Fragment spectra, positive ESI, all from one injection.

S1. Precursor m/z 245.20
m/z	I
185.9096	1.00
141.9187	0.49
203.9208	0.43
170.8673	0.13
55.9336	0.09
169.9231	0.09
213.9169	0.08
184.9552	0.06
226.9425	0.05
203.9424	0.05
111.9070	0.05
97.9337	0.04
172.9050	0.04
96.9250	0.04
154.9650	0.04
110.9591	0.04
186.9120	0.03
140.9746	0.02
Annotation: Reads as inorganic or metal-containing ion. Retention 51 s.

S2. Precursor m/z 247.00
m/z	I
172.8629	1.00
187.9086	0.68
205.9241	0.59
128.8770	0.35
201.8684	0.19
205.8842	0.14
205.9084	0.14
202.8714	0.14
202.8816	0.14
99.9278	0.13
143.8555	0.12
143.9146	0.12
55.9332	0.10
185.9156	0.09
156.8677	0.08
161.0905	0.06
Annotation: Reads as inorganic or metal-containing ion. Retention 52 s.

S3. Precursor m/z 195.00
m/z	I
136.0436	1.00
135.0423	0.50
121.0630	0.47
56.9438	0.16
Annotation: Reads as inorganic or metal-containing ion. A better scan would help confirm this. Retention 51 s.

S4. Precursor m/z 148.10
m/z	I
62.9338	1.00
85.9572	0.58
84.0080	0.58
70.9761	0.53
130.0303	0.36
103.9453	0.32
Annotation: Reads as inorganic or metal-containing ion. A better scan would help confirm this. Retention 53 s.

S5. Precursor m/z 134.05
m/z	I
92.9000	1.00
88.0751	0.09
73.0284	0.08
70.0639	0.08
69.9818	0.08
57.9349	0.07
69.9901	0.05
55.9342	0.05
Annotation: Reads as inorganic or metal-containing ion. A better scan would help confirm this. Retention 53 s.

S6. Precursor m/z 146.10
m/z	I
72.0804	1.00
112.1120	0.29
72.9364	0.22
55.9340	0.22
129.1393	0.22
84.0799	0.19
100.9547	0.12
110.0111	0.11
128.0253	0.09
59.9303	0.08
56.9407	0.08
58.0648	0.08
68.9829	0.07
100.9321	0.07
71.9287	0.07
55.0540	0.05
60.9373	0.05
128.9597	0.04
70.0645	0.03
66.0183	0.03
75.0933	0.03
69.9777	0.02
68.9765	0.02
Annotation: Reads as inorganic or metal-containing ion. A better scan would help confirm this. Retention 53 s.

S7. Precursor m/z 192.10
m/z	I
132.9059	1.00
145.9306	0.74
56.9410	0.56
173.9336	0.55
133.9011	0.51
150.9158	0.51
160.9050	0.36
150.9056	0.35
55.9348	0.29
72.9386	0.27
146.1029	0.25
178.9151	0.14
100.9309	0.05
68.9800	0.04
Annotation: Reads as inorganic or metal-containing ion. Retention 53 s.

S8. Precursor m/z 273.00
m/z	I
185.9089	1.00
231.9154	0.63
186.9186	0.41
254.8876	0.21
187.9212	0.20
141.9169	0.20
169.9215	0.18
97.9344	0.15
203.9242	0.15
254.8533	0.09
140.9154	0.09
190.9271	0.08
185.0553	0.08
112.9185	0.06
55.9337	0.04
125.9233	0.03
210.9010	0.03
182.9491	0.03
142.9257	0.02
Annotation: Reads as inorganic or metal-containing ion. Retention 52 s.

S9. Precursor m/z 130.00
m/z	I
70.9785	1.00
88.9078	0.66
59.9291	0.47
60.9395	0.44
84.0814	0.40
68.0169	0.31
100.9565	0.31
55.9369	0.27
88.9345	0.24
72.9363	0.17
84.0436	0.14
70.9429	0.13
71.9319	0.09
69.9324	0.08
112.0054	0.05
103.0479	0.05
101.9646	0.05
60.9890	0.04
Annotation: Reads as inorganic or metal-containing ion. Retention 51 s.

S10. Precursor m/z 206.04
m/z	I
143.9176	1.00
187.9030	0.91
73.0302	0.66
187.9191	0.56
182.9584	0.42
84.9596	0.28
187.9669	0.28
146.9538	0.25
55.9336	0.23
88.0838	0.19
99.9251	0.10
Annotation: Reads as inorganic or metal-containing ion. A better scan would help confirm this. Retention 52 s.

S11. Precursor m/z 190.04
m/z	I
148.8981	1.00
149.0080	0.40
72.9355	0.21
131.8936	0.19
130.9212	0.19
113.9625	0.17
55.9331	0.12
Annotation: Reads as inorganic or metal-containing ion. A better scan would help confirm this. Retention 52 s.

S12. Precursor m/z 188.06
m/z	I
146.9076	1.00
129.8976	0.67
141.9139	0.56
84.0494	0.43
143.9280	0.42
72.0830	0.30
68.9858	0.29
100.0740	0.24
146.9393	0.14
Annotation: Reads as inorganic or metal-containing ion. A better scan would help confirm this. Retention 52 s.

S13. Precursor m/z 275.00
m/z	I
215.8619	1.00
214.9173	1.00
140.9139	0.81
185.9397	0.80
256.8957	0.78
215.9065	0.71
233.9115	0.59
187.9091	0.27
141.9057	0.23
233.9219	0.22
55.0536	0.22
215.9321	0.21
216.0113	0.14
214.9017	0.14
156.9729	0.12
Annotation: Reads as inorganic or metal-containing ion. A better scan would help confirm this. Retention 52 s.

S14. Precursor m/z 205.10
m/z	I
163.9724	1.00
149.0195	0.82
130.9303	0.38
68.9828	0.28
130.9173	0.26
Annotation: Reads as inorganic or metal-containing ion. A better scan would help confirm this. Retention 51 s.

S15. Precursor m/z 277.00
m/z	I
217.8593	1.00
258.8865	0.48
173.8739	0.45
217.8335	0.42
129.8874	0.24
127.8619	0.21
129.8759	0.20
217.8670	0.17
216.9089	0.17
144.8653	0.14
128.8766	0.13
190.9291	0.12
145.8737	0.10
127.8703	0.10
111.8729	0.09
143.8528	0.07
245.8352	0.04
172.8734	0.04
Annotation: Reads as inorganic or metal-containing ion. A better scan would help confirm this. Retention 51 s.

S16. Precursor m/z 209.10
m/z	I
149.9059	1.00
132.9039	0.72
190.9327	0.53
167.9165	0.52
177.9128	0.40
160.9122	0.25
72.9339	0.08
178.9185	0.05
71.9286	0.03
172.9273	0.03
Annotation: Reads as inorganic or metal-containing ion. Retention 51 s.

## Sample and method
Source: Mus musculus
Acquired on: ABI Sciex 5600 TripleTOF
Material: serum
Treatment: none (chow diet)
Genotype: Ahr heterozygous (Ahr+/-)
This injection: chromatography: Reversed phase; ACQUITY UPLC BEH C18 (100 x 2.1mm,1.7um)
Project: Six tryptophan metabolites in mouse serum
